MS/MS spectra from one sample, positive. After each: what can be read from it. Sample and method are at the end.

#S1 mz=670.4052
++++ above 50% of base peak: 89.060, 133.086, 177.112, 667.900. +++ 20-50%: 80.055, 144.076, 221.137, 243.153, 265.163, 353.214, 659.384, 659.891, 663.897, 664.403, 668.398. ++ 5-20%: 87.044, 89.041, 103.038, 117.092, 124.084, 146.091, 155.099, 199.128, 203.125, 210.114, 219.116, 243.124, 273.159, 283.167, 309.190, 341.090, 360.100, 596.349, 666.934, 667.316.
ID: Small ions: 146.091 C5H12N3O2+, 133.086 C6H13O3+, 103.038 C4H7O3+, 89.060 C4H9O2+, 87.044 C4H7O2+. Often a marker: 133.086 (polyethylene glycol unit), 89.060 (polyethylene glycol unit); isomers are possible. Formula: undetermined. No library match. Retention 3.8 min.

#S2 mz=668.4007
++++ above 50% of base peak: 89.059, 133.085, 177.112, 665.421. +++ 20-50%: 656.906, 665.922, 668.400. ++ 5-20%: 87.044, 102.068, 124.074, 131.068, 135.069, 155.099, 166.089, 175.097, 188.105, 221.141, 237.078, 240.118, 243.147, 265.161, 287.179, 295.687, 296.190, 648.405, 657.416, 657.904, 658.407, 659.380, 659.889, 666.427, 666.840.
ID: Small ions: 89.059 C4H9O2+, 87.044 C4H7O2+. Often a marker: 89.059 (polyethylene glycol unit); isomers are possible. Formula: undetermined. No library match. Retention 3.8 min.

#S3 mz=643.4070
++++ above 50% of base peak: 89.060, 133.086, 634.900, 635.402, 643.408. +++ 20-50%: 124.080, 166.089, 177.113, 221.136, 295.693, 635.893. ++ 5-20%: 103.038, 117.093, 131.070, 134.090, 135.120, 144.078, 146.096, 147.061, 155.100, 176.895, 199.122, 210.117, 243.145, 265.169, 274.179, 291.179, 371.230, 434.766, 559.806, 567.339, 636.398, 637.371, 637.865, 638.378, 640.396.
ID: Best ion formula, uncertain: C34H59O11+. A better scan would help confirm this. Retention 3.8 min.

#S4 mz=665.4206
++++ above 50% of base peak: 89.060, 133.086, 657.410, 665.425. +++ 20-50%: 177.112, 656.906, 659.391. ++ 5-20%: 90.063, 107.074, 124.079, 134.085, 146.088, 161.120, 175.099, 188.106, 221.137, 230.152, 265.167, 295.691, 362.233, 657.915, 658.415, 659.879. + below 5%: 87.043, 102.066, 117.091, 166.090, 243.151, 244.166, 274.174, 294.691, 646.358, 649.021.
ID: Best ion formula, uncertain: C32H66KO11+. A better scan would help confirm this. Retention 3.8 min.

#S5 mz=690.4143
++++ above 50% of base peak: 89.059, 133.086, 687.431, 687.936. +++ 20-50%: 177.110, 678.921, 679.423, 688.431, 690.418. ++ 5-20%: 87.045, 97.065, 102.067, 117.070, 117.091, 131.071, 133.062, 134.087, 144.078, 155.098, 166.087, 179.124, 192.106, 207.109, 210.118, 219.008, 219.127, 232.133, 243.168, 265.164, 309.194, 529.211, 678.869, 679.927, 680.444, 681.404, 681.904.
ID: Small ions: 131.071 C6H11O3+, 117.070 C9H9+, 97.065 C6H9O+, 89.059 C4H9O2+. Often a marker: 89.059 (polyethylene glycol unit); isomers are possible. Formula: undetermined. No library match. Retention 3.8 min.

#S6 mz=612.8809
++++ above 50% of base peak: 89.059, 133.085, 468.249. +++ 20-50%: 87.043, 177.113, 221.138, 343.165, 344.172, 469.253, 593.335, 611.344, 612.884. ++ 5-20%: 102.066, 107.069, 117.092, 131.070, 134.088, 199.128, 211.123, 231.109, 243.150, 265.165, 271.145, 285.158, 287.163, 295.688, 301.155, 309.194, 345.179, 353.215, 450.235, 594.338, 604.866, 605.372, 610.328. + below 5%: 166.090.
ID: Small ions: 131.070 C6H11O3+, 117.092 C6H13O2+, 107.069 C4H11O3+, 89.059 C4H9O2+, 87.043 C4H7O2+. Often a marker: 89.059 (polyethylene glycol unit); isomers are possible. Formula: undetermined. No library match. Retention 3.7 min.

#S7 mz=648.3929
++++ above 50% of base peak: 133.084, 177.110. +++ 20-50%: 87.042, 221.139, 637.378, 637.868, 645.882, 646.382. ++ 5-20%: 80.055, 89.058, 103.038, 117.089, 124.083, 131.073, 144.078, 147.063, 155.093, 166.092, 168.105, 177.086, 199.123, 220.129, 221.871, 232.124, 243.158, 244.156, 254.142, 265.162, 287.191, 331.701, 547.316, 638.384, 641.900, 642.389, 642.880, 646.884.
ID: Best ion formula, uncertain: C32H58NO12+. A better scan would help confirm this. Much of the strong signal is not assigned to this ion. Retention 3.8 min.

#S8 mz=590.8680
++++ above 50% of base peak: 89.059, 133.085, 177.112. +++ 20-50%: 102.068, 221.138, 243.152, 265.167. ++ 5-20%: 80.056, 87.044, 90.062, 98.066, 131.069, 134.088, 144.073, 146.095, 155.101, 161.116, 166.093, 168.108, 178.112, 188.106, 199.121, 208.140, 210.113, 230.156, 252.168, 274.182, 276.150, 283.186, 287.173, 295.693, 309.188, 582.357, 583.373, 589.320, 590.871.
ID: Small ions: 89.059 C4H9O2+, 87.044 C4H7O2+. Often a marker: 89.059 (polyethylene glycol unit); isomers are possible. Formula: undetermined. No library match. Retention 3.7 min.

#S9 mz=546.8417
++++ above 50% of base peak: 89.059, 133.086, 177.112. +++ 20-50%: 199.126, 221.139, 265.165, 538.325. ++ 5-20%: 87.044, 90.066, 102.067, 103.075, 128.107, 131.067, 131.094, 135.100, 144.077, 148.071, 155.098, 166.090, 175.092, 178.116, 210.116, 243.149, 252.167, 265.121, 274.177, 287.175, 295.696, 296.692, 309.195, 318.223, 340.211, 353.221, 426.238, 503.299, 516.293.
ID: Small ions: 133.086 C6H13O3+, 128.107 C7H14NO+, 89.059 C4H9O2+, 87.044 C4H7O2+. Often a marker: 133.086 (polyethylene glycol unit), 89.059 (polyethylene glycol unit); isomers are possible. Formula: undetermined. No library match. Retention 3.6 min.

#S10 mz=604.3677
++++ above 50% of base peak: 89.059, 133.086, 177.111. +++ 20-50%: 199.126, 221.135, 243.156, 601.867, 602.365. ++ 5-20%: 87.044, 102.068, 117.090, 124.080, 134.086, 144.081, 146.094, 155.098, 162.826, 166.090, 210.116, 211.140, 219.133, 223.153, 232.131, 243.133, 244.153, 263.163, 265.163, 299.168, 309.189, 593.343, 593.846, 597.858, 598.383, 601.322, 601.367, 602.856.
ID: Best ion formula, uncertain: C30H54NO11+. A better scan would help confirm this. Retention 3.7 min.

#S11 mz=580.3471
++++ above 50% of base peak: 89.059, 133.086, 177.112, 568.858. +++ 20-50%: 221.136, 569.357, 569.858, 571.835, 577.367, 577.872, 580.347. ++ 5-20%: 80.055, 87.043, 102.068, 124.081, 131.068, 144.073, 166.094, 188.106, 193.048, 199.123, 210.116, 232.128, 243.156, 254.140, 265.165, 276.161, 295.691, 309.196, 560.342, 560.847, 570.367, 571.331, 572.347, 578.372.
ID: Precursor loses HF to 560.342. Small ions: 133.086 C6H13O3+, 89.059 C4H9O2+, 87.043 C4H7O2+. Often a marker: 133.086 (polyethylene glycol unit), 89.059 (polyethylene glycol unit); isomers are possible. Formula: undetermined. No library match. Retention 3.7 min.

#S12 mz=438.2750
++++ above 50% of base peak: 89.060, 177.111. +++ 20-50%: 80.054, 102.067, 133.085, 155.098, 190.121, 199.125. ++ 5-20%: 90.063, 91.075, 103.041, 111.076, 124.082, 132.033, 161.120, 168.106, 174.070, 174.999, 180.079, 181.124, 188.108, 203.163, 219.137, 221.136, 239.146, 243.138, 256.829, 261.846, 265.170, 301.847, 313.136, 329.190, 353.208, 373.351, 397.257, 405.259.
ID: Best ion formula, uncertain: C26H36N3O3+. Confidence 0.53. Retention 3.8 min.
Peaks:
91.075 C4H11O2+
102.067 C3H8N3O+
103.041 C7H5N+•
190.121 C12H16NO+
203.163 C11H23O3+
219.137 C14H19O2+
243.138 C16H19O2+
265.170 C18H21N2+
329.190 C24H25O+

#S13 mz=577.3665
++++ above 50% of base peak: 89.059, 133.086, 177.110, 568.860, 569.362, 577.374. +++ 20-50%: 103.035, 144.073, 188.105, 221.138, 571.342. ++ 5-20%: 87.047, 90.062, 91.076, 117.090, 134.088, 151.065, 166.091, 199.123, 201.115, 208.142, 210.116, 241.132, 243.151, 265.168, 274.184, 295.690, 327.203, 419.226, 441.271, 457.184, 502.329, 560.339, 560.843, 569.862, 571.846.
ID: Precursor loses NH3 to 560.339. Small ions: 89.059 C4H9O2+. Often a marker: 89.059 (polyethylene glycol unit); isomers are possible. Formula: undetermined. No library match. Retention 3.7 min.

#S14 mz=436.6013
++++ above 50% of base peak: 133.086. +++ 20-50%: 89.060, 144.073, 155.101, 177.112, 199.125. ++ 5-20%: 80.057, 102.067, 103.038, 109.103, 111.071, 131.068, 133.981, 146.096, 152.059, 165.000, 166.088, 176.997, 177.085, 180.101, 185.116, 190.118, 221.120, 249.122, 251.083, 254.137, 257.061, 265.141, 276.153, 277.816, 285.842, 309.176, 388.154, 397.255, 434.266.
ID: Small ions: 146.096 C10H12N+, 103.038 C4H7O3+, 89.060 C4H9O2+. Often a marker: 89.060 (polyethylene glycol unit); isomers are possible. Formula: undetermined. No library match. Retention 3.8 min.

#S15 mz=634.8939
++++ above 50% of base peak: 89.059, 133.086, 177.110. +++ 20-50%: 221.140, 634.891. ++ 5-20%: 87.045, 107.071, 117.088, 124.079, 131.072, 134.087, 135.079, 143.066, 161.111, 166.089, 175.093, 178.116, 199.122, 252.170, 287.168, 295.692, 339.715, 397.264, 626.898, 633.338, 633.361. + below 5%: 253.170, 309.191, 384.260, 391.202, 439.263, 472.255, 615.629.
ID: Small ions: 133.086 C6H13O3+, 107.071 C4H11O3+, 89.059 C4H9O2+. Often a marker: 133.086 (polyethylene glycol unit), 89.059 (polyethylene glycol unit); isomers are possible. Formula: undetermined. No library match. Retention 3.8 min.

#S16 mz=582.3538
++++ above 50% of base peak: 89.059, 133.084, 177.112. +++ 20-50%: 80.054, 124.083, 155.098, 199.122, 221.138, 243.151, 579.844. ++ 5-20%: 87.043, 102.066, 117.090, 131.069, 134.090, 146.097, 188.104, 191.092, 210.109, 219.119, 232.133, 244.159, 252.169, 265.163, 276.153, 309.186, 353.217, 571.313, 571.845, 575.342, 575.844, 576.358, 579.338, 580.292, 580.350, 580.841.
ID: Small ions: 146.097 C10H12N+, 102.066 C3H8N3O+, 89.059 C4H9O2+, 87.043 C4H7O2+. Often a marker: 89.059 (polyethylene glycol unit); isomers are possible. Formula: undetermined. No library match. Retention 3.7 min.

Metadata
Species: Homo sapiens
Acquired on: maXis impact HD
Sample: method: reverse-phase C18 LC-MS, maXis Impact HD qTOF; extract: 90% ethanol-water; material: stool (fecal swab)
Title: American Gut Phase 1 - Metabolomics
